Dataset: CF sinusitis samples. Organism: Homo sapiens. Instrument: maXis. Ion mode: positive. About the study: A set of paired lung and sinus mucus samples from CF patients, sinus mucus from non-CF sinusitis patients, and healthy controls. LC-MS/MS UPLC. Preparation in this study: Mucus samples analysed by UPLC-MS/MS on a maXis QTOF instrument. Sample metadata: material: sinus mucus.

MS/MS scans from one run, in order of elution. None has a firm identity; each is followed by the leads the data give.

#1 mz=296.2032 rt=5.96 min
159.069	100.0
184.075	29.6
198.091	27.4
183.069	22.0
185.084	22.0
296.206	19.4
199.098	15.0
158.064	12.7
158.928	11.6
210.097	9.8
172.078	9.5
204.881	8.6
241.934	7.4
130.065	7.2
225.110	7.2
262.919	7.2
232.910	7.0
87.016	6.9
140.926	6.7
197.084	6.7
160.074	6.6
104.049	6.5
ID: The ion is C20H26NO+. This scan alone may not settle the call.
Peak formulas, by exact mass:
198.091: C13H12NO+
185.084: C12H11NO+•
183.069: C12H9NO+•
159.069: C10H9NO+•

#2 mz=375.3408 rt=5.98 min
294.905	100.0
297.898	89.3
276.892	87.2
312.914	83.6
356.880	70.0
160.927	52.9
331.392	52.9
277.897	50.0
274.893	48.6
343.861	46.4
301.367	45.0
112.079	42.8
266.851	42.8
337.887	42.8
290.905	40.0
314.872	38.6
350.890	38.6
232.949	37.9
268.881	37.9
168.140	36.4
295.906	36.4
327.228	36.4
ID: The ion is C24H43N2O+. This scan alone may not settle the call. Much of the strong signal is not assigned to this ion.

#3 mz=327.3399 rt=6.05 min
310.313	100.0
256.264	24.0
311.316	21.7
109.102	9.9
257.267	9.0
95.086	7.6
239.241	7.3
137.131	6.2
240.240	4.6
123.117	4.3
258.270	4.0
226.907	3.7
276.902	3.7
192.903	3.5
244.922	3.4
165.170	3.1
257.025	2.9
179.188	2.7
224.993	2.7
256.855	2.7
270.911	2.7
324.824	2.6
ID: Likely palmitoylputrescine, CCCCCCCCCCCCCCCC(=O)NCCCCN or a close isomer (C20H42N2O, [M+H]+). Class: Fatty Acyls.
Chance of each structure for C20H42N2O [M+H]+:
palmitoylputrescine, CCCCCCCCCCCCCCCC(=O)NCCCCN 21%
N-(2-aminoethyl)octadecanamide, CCCCCCCCCCCCCCCCCC(=O)NCCN 7%
something else 72%
Peak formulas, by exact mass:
310.313: C20H40NO+
256.264: C16H34NO+
123.117: C9H15+
109.102: C8H13+
95.086: C7H11+
